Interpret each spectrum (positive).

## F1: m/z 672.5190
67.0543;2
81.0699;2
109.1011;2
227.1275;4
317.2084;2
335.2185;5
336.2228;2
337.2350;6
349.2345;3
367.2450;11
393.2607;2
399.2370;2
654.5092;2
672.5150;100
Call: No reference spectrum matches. No formula scored well. Mass differences fit H2O to 654.5092. Fragments with one fitting formula: 109.1011 C8H13+, 81.0699 C6H9+, 67.0543 C5H7+. Eluted at 9.5 min.

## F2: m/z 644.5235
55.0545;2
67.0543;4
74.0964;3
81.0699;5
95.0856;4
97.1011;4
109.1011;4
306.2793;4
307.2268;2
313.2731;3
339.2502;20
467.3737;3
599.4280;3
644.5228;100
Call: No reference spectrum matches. No formula scored well. Fragments with one fitting formula: 109.1011 C8H13+, 97.1011 C7H13+, 95.0856 C7H11+, 81.0699 C6H9+, 74.0964 C4H12N+, 67.0543 C5H7+, 55.0545 C4H7+. Eluted at 9.6 min.

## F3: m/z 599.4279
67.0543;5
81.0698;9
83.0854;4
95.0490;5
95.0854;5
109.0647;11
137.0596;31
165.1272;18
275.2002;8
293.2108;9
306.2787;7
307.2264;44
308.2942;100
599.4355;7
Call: Tentative composition C37H59O6+. Another ion of the same compound would help confirm this. Eluted at 9.6 min.
Annotated peaks: m/z 599.4355 precursor; m/z 307.2264 C19H31O3+; m/z 293.2108 C18H29O3+; m/z 275.2002 C18H27O2+; m/z 165.1272 C11H17O+; m/z 137.0596 C8H9O2+; m/z 109.0647 C7H9O+; m/z 95.0854 C7H11+; m/z 95.0490 C6H7O+; m/z 83.0854 C6H11+; m/z 81.0698 C6H9+; m/z 67.0543 C5H7+

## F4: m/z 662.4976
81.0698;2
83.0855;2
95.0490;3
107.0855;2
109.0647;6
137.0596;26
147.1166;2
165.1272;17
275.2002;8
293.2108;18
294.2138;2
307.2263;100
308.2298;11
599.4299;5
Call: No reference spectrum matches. No formula scored well. Fragments with one fitting formula: 165.1272 C11H17O+, 109.0647 C7H9O+. Eluted at 9.7 min.

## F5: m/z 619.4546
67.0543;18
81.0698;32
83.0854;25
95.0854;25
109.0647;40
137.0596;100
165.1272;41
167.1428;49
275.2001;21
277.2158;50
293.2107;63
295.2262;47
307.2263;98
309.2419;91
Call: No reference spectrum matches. Formula candidates: C37H63O7+, score 0.30. Fragments with one fitting formula: 167.1428 C11H19O+, 165.1272 C11H17O+, 137.0596 C8H9O2+, 109.0647 C7H9O+, 95.0854 C7H11+, 83.0854 C6H11+, 81.0698 C6H9+, 67.0543 C5H7+. Eluted at 9.9 min.

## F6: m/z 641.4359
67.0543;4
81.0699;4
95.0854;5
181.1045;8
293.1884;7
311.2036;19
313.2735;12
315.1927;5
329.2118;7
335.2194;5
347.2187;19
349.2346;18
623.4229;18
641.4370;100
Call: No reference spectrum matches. No formula scored well. Fragments with one fitting formula: 95.0854 C7H11+, 81.0699 C6H9+, 67.0543 C5H7+. Eluted at 9.9 min.

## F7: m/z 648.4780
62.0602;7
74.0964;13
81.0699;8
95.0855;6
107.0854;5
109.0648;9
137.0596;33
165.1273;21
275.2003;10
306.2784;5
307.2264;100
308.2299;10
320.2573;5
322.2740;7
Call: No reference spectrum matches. No formula scored well. Fragments with one fitting formula: 165.1273 C11H17O+, 137.0596 C8H9O2+, 109.0648 C7H9O+, 95.0855 C7H11+, 81.0699 C6H9+, 74.0964 C4H12N+, 62.0602 C2H8NO+. Eluted at 10.1 min.

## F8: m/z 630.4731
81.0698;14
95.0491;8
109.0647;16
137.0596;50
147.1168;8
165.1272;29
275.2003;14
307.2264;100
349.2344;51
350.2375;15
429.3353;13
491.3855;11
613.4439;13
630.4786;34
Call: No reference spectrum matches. No formula scored well. Fragments with one fitting formula: 165.1272 C11H17O+, 147.1168 C11H15+, 137.0596 C8H9O2+, 109.0647 C7H9O+, 95.0491 C6H7O+, 81.0698 C6H9+. Eluted at 10.2 min.

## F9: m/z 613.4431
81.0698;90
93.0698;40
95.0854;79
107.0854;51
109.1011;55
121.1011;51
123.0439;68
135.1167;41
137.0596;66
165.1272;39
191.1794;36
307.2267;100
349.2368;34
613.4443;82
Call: Possibly a dimer of the ion at 307.2267. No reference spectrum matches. Formula candidates: C31H66O9P+, score 0.15. Fragments with one fitting formula: 165.1272 C11H17O+, 137.0596 C8H9O2+, 135.1167 C10H15+, 123.0439 C7H7O2+, 109.1011 C8H13+, 107.0854 C8H11+, 95.0854 C7H11+, 93.0698 C7H9+, 81.0698 C6H9+. Eluted at 10.2 min.

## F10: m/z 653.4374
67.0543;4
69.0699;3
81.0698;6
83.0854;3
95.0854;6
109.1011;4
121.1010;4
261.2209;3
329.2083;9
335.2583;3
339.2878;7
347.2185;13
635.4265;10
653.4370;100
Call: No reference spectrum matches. No formula scored well. Mass differences fit H2O to 635.4265. Fragments with one fitting formula: 109.1011 C8H13+, 95.0854 C7H11+, 83.0854 C6H11+, 81.0698 C6H9+, 69.0699 C5H9+, 67.0543 C5H7+. Eluted at 10.2 min.

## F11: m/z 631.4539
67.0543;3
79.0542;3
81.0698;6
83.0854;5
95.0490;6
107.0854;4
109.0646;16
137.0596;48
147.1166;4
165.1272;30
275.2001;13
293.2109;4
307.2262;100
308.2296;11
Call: Tentative composition C36H64NaO7+. Another ion of the same compound would help confirm this. Eluted at 10.3 min.
Annotated peaks: m/z 307.2262 C19H31O3+; m/z 275.2001 C18H27O2+; m/z 165.1272 C11H17O+; m/z 147.1166 C11H15+; m/z 137.0596 C8H9O2+; m/z 109.0646 C7H9O+; m/z 95.0490 C6H7O+; m/z 83.0854 C6H11+; m/z 81.0698 C6H9+

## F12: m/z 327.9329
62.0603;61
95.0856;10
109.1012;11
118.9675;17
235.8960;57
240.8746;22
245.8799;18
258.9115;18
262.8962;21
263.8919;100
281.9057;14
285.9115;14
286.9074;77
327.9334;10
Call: Reads as inorganic or metal-containing ion. Eluted at 12.2 min.

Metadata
Sample origin: Alternaria
MS platform: Q Exactive
Study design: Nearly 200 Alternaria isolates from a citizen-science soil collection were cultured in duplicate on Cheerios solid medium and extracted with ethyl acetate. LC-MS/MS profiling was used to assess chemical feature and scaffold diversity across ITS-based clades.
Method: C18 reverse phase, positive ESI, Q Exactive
Extract: ethyl acetate
Time: 3 weeks
Material: fungal culture extract
Study: Chemical and Genetic Fungal Diversity
